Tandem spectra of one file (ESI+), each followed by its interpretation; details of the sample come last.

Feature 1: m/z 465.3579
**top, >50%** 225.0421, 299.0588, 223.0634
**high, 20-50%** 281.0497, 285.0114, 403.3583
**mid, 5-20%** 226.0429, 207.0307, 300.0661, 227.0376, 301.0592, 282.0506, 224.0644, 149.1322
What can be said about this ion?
Fragments with one fitting formula: 149.1322 C11H17+. Eluted at 8.2 min.

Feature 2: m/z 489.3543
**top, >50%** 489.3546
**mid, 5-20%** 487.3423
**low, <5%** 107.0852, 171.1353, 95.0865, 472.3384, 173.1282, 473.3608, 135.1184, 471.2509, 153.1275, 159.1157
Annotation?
Fragments with one fitting formula: 173.1282 C8H17N2O2+, 153.1275 C10H17O+, 107.0852 C8H11+. Eluted at 8.3 min.

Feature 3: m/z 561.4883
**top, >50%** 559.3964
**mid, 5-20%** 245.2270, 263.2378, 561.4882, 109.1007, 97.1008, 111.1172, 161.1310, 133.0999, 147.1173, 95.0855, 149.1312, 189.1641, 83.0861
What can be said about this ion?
Ion formula C36H65O4+; adduct and structure open. Eluted at 8.5 min.

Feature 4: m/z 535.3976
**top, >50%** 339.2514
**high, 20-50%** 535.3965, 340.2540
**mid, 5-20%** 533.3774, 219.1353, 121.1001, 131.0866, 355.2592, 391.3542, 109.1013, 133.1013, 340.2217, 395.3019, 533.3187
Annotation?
Fragments with one fitting formula: 133.1013 C10H13+, 109.1013 C8H13+. Eluted at 8.6 min.

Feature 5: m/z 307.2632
**top, >50%** 95.0857 [C7H11+]
**high, 20-50%** 81.0694 [C6H9+], 109.1008 [C8H13+], 93.0694 [C7H9+], 107.0855 [C8H11+]
**mid, 5-20%** 67.0548 [C5H7+], 121.1004 [C9H13+], 131.0863 [C10H11+], 135.1164 [C10H15+], 305.1583, 119.0839, 159.1150, 173.1340, 145.1014 [C11H13+]
What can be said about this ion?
Likely formula C20H34O2 ([M+H]+, ion C20H35O2+). Likely class: Fatty Acyls. Eluted at 8.8 min.

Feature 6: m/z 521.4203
**top, >50%** 101.0602 [C5H9O2+], 111.0442 [C6H7O2+], 343.2630, 391.3570 [C26H47O2+]
**high, 20-50%** 161.1325 [C12H17+], 109.1011 [C8H13+], 175.1486 [C13H19+], 83.0863 [C6H11+], 95.0863 [C7H11+], 133.1022, 503.4144, 121.1004 [C9H13+], 107.0843, 163.1477 [C12H19+]
Best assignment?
Ion formula probably C32H57O5+. This scan alone may not settle the call. Eluted at 8.9 min.

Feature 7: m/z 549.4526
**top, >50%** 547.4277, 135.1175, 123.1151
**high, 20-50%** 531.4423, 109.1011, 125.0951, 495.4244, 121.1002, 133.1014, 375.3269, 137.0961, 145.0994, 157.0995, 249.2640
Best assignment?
Mass differences fit H2O to 531.4423. Fragments with one fitting formula: 137.0961 C9H13O+, 133.1014 C10H13+, 109.1011 C8H13+. Eluted at 9.7 min.

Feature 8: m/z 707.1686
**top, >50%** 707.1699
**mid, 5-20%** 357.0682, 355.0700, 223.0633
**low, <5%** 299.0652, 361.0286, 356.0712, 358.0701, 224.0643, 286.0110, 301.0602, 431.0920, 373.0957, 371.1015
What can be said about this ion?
Reads as siloxane background ion. This scan alone may not settle the call. Eluted at 10.0 min.

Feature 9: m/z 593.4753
**top, >50%** 593.4774 [C34H66NaO6+ precursor], 339.2519 [C20H35O4+]
**mid, 5-20%** 321.2384, 340.2535, 190.9006, 123.0442 [C7H7O2+], 241.1009, 319.2291
**low, <5%** 317.2077, 142.9381
What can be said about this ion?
Likely formula C34H66O6 ([M+Na]+, ion C34H66NaO6+). Likely class: Fatty Acyls. Eluted at 10.4 min.

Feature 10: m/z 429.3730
**top, >50%** 165.0905 [C10H13O2+]
**mid, 5-20%** 164.0834 [C10H12O2+•], 205.1219 [C13H17O2+], 191.1048, 427.3038, 149.0961 [C10H13O+], 219.1396, 177.0890, 166.0943, 163.1124 [C11H15O+], 137.0965 [C9H13O+], 275.2007 [C18H27O2+], 223.0945, 429.3725 [C29H49O2+ precursor]
Annotation?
Ion formula C29H49O2+; adduct and structure open. This scan alone may not settle the call. Eluted at 11.0 min.

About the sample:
Species: Homo sapiens
Acquired on: maXis
Study design: Plasma from people with and without HIV, with and without major depressive disorder (MDD), was analysed to test a low-biomass protocol. Groups cross HIV status, AIDS status and MDD history, with extraction blanks run on two plates.
Clinical group: HIV+, Never MDD
Aids status: AIDS
Material: blood plasma
Study: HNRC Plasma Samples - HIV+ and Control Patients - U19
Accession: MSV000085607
